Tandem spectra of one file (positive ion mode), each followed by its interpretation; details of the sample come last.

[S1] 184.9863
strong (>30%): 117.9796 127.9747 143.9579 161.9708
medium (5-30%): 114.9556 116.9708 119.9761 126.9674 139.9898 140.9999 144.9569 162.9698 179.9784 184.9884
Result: Likely inorganic or metal-containing ion. Retention time: 14.7 min.

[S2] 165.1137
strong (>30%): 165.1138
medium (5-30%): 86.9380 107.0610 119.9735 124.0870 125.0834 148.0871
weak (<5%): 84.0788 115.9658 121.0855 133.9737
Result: Tentative composition C8H13N4+. Retention time: 14.7 min.
Peak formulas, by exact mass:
165.1138: precursor
148.0871: C8H10N3+ (NH3 lost)
124.0870: C6H10N3+ (C2H3N lost)
107.0610: C6H7N2+ (C2H6N2 lost)

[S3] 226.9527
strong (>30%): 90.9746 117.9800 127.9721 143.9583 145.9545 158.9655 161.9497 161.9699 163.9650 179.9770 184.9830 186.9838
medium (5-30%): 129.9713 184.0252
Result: Likely inorganic or metal-containing ion. Retention time: 14.7 min.

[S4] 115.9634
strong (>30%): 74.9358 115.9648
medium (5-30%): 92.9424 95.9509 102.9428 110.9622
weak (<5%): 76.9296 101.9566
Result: Likely inorganic or metal-containing ion. A better scan would help confirm this. Retention time: 14.7 min.

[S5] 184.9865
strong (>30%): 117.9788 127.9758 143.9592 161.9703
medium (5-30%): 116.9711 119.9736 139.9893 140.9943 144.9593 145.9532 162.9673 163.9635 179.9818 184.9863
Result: Likely inorganic or metal-containing ion. Retention time: 14.7 min.

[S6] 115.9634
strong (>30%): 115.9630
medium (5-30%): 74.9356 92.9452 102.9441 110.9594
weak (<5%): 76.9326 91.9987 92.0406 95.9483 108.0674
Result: Likely inorganic or metal-containing ion. A better scan would help confirm this. Retention time: 14.7 min.

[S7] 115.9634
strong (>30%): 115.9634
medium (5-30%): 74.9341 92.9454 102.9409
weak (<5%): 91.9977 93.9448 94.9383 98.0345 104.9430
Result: Likely inorganic or metal-containing ion. A better scan would help confirm this. Retention time: 14.7 min.

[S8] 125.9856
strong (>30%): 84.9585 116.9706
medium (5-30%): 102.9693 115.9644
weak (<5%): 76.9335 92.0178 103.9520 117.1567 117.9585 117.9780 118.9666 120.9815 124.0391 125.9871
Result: Likely inorganic or metal-containing ion. Retention time: 14.7 min.

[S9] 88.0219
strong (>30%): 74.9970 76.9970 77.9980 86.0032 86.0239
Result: Tentative composition C3H6NS+. Retention time: 14.7 min.

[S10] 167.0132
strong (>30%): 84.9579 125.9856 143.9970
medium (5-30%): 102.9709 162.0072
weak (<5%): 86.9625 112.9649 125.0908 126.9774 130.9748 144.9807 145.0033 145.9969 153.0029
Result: Likely inorganic or metal-containing ion. Retention time: 14.7 min.

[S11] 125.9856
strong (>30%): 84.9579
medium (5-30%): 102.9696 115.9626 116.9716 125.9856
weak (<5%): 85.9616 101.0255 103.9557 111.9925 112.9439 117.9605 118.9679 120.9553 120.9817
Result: Likely inorganic or metal-containing ion. Retention time: 14.8 min.

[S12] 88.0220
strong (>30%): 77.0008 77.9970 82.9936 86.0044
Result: The ion is C3H6NS+. A better scan would help confirm this. Retention time: 14.8 min.

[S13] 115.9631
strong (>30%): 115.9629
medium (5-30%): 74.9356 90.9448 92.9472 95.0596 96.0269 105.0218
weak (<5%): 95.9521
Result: Likely inorganic or metal-containing ion. Retention time: 14.8 min.

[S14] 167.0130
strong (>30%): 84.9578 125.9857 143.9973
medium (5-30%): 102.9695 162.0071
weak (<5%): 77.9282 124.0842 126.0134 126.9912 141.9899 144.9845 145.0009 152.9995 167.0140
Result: Likely inorganic or metal-containing ion. Retention time: 14.8 min.

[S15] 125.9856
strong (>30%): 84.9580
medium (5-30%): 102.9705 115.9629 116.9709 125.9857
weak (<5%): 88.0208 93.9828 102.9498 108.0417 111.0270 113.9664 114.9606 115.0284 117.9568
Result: Likely inorganic or metal-containing ion. Retention time: 14.8 min.

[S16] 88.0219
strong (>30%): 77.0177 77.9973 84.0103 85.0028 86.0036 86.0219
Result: Tentative composition C3H6NS+. A better scan would help confirm this. Retention time: 14.8 min.

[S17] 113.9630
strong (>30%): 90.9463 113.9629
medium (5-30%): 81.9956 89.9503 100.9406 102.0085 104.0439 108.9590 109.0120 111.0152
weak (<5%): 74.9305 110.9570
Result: Reads as iron adduct ion (FeC2H4NO+). A better scan would help confirm this. Retention time: 14.8 min.

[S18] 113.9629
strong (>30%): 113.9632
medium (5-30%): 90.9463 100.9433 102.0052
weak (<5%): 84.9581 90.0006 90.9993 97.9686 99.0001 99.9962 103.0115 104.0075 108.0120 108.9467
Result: Reads as iron adduct ion (FeC2H4NO+). A better scan would help confirm this. Retention time: 14.8 min.

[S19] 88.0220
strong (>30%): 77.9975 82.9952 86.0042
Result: The ion is C3H6NS+. A better scan would help confirm this. Retention time: 14.8 min.

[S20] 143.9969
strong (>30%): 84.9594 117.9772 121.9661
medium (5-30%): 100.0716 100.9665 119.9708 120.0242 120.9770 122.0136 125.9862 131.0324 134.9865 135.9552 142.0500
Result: Likely inorganic or metal-containing ion. Retention time: 14.8 min.

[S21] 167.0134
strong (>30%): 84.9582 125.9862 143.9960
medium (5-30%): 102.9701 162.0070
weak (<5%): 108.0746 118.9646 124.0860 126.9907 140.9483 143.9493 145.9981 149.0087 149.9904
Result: Likely inorganic or metal-containing ion. Retention time: 14.8 min.

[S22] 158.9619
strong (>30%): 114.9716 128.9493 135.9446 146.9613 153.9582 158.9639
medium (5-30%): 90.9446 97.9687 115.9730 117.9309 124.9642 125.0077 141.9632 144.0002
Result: Reads as calcium adduct ion (CaC4H2NO2Na+). Retention time: 14.8 min.

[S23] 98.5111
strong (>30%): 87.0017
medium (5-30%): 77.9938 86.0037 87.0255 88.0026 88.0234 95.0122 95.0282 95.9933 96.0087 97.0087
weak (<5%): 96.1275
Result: No annotation. Retention time: 14.8 min.

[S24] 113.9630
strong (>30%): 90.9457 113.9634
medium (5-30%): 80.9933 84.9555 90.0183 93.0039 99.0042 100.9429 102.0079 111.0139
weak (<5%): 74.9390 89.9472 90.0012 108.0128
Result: Likely inorganic or metal-containing ion. Retention time: 14.8 min.

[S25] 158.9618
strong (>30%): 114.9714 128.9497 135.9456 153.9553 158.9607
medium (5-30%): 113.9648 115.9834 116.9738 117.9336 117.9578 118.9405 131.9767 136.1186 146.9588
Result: Likely inorganic or metal-containing ion. Retention time: 14.8 min.

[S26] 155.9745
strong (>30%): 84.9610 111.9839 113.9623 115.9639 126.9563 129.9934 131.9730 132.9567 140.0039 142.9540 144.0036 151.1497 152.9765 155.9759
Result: Likely inorganic or metal-containing ion. Retention time: 14.8 min.

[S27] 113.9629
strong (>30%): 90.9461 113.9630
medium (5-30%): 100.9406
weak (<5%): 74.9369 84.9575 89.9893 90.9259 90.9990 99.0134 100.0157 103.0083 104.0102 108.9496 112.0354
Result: Reads as iron adduct ion (FeC2H4NO+). A better scan would help confirm this. Retention time: 14.8 min.

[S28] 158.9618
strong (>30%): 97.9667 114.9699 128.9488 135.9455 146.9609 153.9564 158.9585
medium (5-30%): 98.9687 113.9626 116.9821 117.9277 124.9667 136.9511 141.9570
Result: Likely inorganic or metal-containing ion. Retention time: 14.8 min.

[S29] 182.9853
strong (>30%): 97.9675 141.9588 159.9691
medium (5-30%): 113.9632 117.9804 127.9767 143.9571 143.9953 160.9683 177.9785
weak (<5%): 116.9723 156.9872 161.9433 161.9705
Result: Likely inorganic or metal-containing ion. Retention time: 14.8 min.

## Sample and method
Species: Mus musculus
Acquired on: maXis
Preparation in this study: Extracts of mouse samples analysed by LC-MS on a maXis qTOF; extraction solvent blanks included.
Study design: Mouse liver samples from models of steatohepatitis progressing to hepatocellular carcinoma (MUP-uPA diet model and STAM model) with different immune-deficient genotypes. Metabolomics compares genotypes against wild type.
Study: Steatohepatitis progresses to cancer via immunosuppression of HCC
